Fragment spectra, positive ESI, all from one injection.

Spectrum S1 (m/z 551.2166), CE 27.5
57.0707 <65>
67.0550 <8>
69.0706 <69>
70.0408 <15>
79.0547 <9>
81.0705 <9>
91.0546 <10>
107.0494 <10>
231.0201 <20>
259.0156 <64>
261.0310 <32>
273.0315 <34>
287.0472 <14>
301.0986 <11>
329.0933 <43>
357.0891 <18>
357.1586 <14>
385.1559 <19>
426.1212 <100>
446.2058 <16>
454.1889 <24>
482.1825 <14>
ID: Low-mass fragments fit 107.0494 C7H7O+, 91.0546 C7H7+, 81.0705 C6H9+, 79.0547 C6H7+.

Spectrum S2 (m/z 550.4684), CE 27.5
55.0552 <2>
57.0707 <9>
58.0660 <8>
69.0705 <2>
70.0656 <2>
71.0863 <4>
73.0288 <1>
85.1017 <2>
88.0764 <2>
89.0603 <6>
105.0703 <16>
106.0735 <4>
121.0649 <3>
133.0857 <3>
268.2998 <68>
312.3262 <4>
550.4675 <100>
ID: Low-mass fragments fit 105.0703 C8H9+, 89.0603 C4H9O2+. Formula candidates: C30H64NO7+ (score 0.50, explains 70%).

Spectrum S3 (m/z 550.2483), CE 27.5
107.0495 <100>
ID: Low-mass fragments fit 107.0495 C7H7O+. Formula candidates: C24H40NO13+ (score 0.62, explains 86%). The first would be C24H36O13 as [M+NH4]+.

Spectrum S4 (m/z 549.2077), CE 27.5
65.0393 <4>
69.0341 <2>
70.0659 <5> "C4H8N+"
84.0450 <13> "C4H6NO+"
85.0291 <4>
91.0549 <3>
93.0704 <3>
97.0288 <2>
107.0494 <7> "C7H7O+"
111.0442 <3>
121.0286 <81> "C7H5O2+"
121.0649 <100> "C8H9O+"
130.0500 <10> "C5H8NO3+"
138.0913 <19> "C8H12NO+"
147.0437 <3>
204.1019 <14> "C12H14NO2+"
221.1284 <19> "C12H17N2O2+"
249.1233 <24> "C13H17N2O3+"
250.1072 <10> "C13H16NO4+"
267.1339 <23> "C13H19N2O4+"
369.1444 <6> "C20H21N2O5+"
387.1548 <30>
ID: Ion formula probably C26H33N2O11+. Confidence 0.57.

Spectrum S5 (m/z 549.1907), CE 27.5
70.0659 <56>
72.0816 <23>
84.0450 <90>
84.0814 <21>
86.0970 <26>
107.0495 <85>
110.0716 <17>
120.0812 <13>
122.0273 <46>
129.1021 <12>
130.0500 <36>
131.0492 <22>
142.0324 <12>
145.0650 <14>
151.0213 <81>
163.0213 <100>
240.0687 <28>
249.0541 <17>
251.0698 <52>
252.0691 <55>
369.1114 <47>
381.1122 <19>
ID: Low-mass fragments fit 131.0492 C9H7O+, 130.0500 C5H8NO3+, 129.1021 C6H13N2O+, 120.0812 C8H10N+, 110.0716 C5H8N3+, 107.0495 C7H7O+, 86.0970 C5H12N+, 84.0814 C5H10N+, 84.0450 C4H6NO+.

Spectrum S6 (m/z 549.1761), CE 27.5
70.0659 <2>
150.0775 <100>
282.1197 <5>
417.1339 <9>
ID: Low-mass fragments fit 150.0775 C6H8N5+. Formula candidates: C23H29N6O8S+ (score 0.09, explains 94%).

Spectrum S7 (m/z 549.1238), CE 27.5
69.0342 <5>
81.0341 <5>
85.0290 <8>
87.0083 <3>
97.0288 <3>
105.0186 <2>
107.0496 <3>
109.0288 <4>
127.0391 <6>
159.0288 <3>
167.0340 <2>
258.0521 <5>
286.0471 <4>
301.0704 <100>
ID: C25H25O14+; most likely C25H24O14 as [M+H]+. No structure assigned.

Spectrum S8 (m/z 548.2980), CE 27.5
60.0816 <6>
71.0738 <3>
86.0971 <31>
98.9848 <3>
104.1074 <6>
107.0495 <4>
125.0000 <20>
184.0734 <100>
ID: Formula candidates: C26H47NO9P+ (score 0.61, explains 86%); C31H43NNaO6+ (score 0.10, explains 86%). The first would be C26H46NO9P as [M+H]+. Assuming C26H47NO9P+: peaks explained: 184.0734 C5H15NO4P+, 125.0000 C2H6O4P+, 107.0495 C7H7O+, 104.1074 C5H14NO+, 86.0971 C5H12N+, 60.0816 C3H10N+.

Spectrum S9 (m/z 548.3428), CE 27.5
55.0550 <27> "C4H7+"
67.0550 <84> "C5H7+"
69.0705 <36> "C5H9+"
79.0549 <81> "C6H7+"
81.0705 <82> "C6H9+"
83.0860 <27> "C6H11+"
91.0547 <65> "C7H7+"
93.0704 <82> "C7H9+"
95.0862 <63> "C7H11+"
105.0704 <64> "C8H9+"
107.0859 <56> "C8H11+"
109.1014 <29> "C8H13+"
119.0859 <52> "C9H11+"
121.1015 <43> "C9H13+"
131.0856 <43> "C10H11+"
133.1015 <39> "C10H13+"
145.1012 <27> "C11H13+"
147.1167 <31> "C11H15+"
161.1327 <26> "C12H17+"
259.2057 <57> "C18H27O+"
277.2156 <64>
351.2530 <100> "C21H35O4+"
ID: A weak lead: MGMG 18:3;O, C27H46O10, [M+NH4]+. Confidence 0.55.

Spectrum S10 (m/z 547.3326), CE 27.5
73.0655 <2>
87.0446 <12> "C4H7O2+"
89.0602 <100> "C4H9O2+ (*CCOCCO)"
107.0706 <5> "C4H11O3+ (*OCCOCCO)"
131.0704 <3>
133.0859 <53> "C6H13O3+ (*CCOCCOCCO)"
177.1121 <11> "C8H17O4+ (*CCOCCOCCOCCO)"
ID: Likely dodecaethylene glycol, OCCOCCOCCOCCOCCOCCOCCOCCOCCOCCOCCOCCO (C24H50O13, [M+H]+). Likely class: Organooxygen compounds. Confidence 0.84.
Possible structures for C24H50O13 [M+H]+ (probability): dodecaethylene glycol, OCCOCCOCCOCCOCCOCCOCCOCCOCCOCCOCCOCCO (0.84) | other (0.16)

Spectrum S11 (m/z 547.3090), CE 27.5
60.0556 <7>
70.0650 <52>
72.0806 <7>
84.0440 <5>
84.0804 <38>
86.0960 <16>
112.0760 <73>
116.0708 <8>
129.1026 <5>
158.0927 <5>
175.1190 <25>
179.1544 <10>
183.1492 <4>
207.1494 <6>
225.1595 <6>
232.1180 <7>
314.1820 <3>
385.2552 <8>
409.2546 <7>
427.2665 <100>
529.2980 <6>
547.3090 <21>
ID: Low-mass fragments fit 158.0927 C6H12N3O2+, 129.1026 C6H13N2O+, 116.0708 C5H10NO2+, 112.0760 C6H10NO+, 72.0806 C4H10N+, 70.0650 C4H8N+. Formula candidates: C23H43N6O9+ (score 0.19, explains 84%).

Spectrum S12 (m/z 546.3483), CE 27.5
68.0502 <1>
70.0658 <40> "C4H8N+"
72.0815 <5> "C4H10N+"
84.0450 <1>
84.0813 <5> "C5H10N+"
86.0971 <2> "C5H12N+"
88.0763 <2> "C4H10NO+"
89.0602 <6> "C4H9O2+"
96.0813 <1>
107.0495 <1>
114.0916 <31> "C6H12NO+"
132.1021 <2> "C6H14NO2+"
176.1280 <9> "C8H18NO3+"
220.1544 <4> "C10H22NO4+"
264.1804 <5> "C12H26NO5+"
308.2066 <3> "C14H30NO6+"
352.2328 <3> "C16H34NO7+"
396.2584 <1>
440.2851 <1>
546.3480 <100> "C24H52NO12+ (precursor)"
ID: C24H52NO12+; most likely C24H51NO12 as [M+H]+. No structure assigned. Confidence 0.77.
Possible structures for C24H51NO12 [M+H]+ (probability): OCCOCCOCCOCCOCCOCCNCCOCCOCCOCCOCCOCCO (0.16) | OCCOCCOCCOCCNCCOCCOCCOCCOCCOCCOCCOCCO (0.08) | OCCOCCOCCOCCOCCNCCOCCOCCOCCOCCOCCOCCO (0.04) | other (0.72)

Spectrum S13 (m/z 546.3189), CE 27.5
55.0551 <6> "C4H7+"
57.0343 <7> "C3H5O+"
67.0551 <31> "C5H7+"
69.0707 <7> "C5H9+"
79.0550 <15> "C6H7+"
81.0706 <25> "C6H9+"
91.0548 <9> "C7H7+"
93.0704 <16> "C7H9+"
95.0861 <19> "C7H11+"
105.0702 <5> "C8H9+"
107.0860 <7> "C8H11+"
109.1015 <8> "C8H13+"
114.0917 <28> "C6H12NO+"
121.1017 <5> "C9H13+"
172.9524 <18>
190.9628 <14> "C4H2NO6P+•"
212.0681 <8> "C6H15NO5P+"
228.9786 <5>
318.1820 <9>
335.2579 <100> "C21H35O3+"
454.1768 <5>
472.1855 <11>
ID: C27H49NO8P+; most likely C27H48NO8P as [M+H]+. No structure assigned. Likely class: Glycerophospholipids. Confidence 0.75.
Possible structures for C27H48NO8P [M+H]+ (probability): CCC=CCC=CCC=CCCCCCCCC(=O)OCC(O)COP(=O)(O)OCCNC(=O)CCC (0.30) | other (0.70)

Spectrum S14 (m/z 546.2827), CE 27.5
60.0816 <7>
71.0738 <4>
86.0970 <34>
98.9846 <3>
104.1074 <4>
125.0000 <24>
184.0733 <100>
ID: Formula candidates: C26H45NO9P+ (score 0.79, explains 81%); C31H41NNaO6+ (score 0.15, explains 81%). The first would be C26H44NO9P as [M+H]+. Assuming C26H45NO9P+: assigned ions: 184.0733 C5H15NO4P+, 125.0000 C2H6O4P+, 86.0970 C5H12N+, 60.0816 C3H10N+.

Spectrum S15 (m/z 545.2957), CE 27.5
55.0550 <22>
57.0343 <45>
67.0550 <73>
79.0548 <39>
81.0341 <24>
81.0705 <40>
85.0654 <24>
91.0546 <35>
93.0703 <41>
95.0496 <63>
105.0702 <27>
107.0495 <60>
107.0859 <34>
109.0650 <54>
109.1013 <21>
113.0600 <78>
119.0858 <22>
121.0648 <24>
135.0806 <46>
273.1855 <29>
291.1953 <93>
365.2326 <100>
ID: Losses from the precursor: C6H12O6 to 365.2326. Low-mass fragments fit 135.0806 C9H11O+, 121.0648 C8H9O+, 119.0858 C9H11+, 113.0600 C6H9O2+, 109.1013 C8H13+, 109.0650 C7H9O+, 107.0859 C8H11+, 107.0495 C7H7O+, 105.0702 C8H9+, 95.0496 C6H7O+, 93.0703 C7H9+, 91.0546 C7H7+, 85.0654 C5H9O+, 81.0705 C6H9+, 81.0341 C5H5O+, 79.0548 C6H7+.

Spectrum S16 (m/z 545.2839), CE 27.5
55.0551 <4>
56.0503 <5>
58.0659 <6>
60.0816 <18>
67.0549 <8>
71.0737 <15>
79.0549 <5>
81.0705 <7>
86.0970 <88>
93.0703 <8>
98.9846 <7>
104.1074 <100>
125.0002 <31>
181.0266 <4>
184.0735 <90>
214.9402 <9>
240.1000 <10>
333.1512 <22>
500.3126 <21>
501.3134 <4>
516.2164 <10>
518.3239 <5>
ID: Low-mass fragments fit 104.1074 C5H14NO+, 93.0703 C7H9+, 86.0970 C5H12N+, 81.0705 C6H9+, 79.0549 C6H7+, 67.0549 C5H7+.

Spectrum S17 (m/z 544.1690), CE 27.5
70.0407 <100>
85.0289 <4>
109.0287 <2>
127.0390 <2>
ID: Low-mass fragments fit 70.0407 C2H4N3+. Formula candidates: C27H27N3NaO8+ (score 0.40, explains 91%).

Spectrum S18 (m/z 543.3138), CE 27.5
55.0551 <2> "C4H7+"
57.0344 <1> "C3H5O+"
67.0551 <2> "C5H7+"
70.0659 <10> "C4H8N+"
72.0815 <3> "C4H10N+"
79.0550 <2> "C6H7+"
81.0707 <2> "C6H9+"
84.0449 <2> "C4H6NO+"
84.0815 <5> "C5H10N+"
85.0291 <1> "C4H5O2+"
86.0972 <7> "C5H12N+"
91.0548 <2> "C7H7+"
93.0704 <1> "C7H9+"
107.0495 <4> "C7H7O+"
107.0859 <2> "C8H11+"
110.0717 <1> "C5H8N3+"
120.0810 <2> "C8H10N+"
129.1027 <3> "C6H13N2O+"
203.0537 <3>
363.2500 <9> "C17H35N2O6+"
381.2602 <2> "C17H37N2O7+"
543.3143 <100> "C24H43N6O8+ (precursor)"
ID: Ion formula probably C24H43N6O8+. This spectrum alone may not be enough to confirm it. Confidence 0.52.

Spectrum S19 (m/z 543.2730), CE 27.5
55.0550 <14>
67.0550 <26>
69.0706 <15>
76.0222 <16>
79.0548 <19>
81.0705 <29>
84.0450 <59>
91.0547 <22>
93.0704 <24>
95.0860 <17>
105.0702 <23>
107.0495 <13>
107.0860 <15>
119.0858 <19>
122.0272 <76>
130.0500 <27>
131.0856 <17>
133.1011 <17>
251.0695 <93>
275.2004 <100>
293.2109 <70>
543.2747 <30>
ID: Low-mass fragments fit 133.1011 C10H13+, 131.0856 C10H11+, 130.0500 C5H8NO3+, 119.0858 C9H11+, 107.0860 C8H11+, 107.0495 C7H7O+, 105.0702 C8H9+, 95.0860 C7H11+, 93.0704 C7H9+, 91.0547 C7H7+, 84.0450 C4H6NO+, 81.0705 C6H9+, 79.0548 C6H7+. Formula candidates: C26H43N2O8S+ (score 0.23, explains 81%).

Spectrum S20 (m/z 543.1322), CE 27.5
69.0346 <1> "C4H5O+"
95.0939 <1>
98.9760 <1>
145.0284 <1> "C9H5O2+"
147.0439 <3> "C9H7O2+"
163.0392 <1>
177.0240 <1>
177.0548 <2> "C10H9O3+"
381.0793 <22> "C15H18NaO10+"
485.4305 <1>
543.1319 <100> "C21H28NaO15+ (precursor)"
ID: Ion formula probably C21H28NaO15+. Confidence 0.74.

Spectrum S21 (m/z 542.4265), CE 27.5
57.0708 <38> "C4H9+"
67.0548 <5> "C5H7+"
71.0864 <30> "C5H11+"
73.0654 <6> "C4H9O+"
79.0552 <4>
81.0704 <7> "C6H9+"
85.1019 <21> "C6H13+"
87.0445 <5> "C4H7O2+"
89.0604 <100> "C4H9O2+"
97.1014 <5> "C7H13+"
105.0700 <3>
107.0706 <7> "C4H11O3+"
117.0911 <6> "C6H13O2+"
133.0861 <50> "C6H13O3+"
155.1789 <5> "C11H23+"
177.1126 <19> "C8H17O4+"
199.2055 <4>
221.1394 <4>
243.2314 <7>
327.1984 <3>
371.2249 <5>
525.3988 <5>
ID: Tentatively CCCCCCCCCCCOCCOCCOCCOCCOCCOCCOCCOCCO or a related isomer (C27H56O9, [M+NH4]+). Likely class: Organooxygen compounds. Confidence 0.59.
Possible structures for C27H56O9 [M+NH4]+ (probability): CCCCCCCCCCCOCCOCCOCCOCCOCCOCCOCCOCCO (0.59) | other (0.41)

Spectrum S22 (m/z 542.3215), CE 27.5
55.0552 <14> "C4H7+"
57.0344 <9> "C3H5O+"
67.0551 <28> "C5H7+"
69.0707 <20> "C5H9+"
71.0737 <12>
79.0549 <9> "C6H7+"
81.0705 <33> "C6H9+"
83.0863 <9> "C6H11+"
86.0971 <58> "C5H12N+"
91.0547 <4>
93.0703 <6> "C7H9+"
95.0861 <22> "C7H11+"
97.1019 <4> "C7H13+"
105.0703 <6> "C8H9+"
107.0858 <5> "C8H11+"
109.1014 <8> "C8H13+"
146.9819 <100> "C2H5NaO4P+"
164.9923 <4> "C2H7NaO5P+"
337.2740 <26> "C21H37O3+"
359.2570 <7> "C21H36NaO3+"
483.2486 <92> "C23H41NaO7P+ loss of C3H9N"
542.3221 <35> "C26H50NNaO7P+ (precursor)"
ID: Probably LPC 18:2, C26H50NO7P, as [M+Na]+. Confidence 0.85.

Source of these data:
Organism listed for the study: Cucurbita moschata
Acquired on: Q Exactive
Study: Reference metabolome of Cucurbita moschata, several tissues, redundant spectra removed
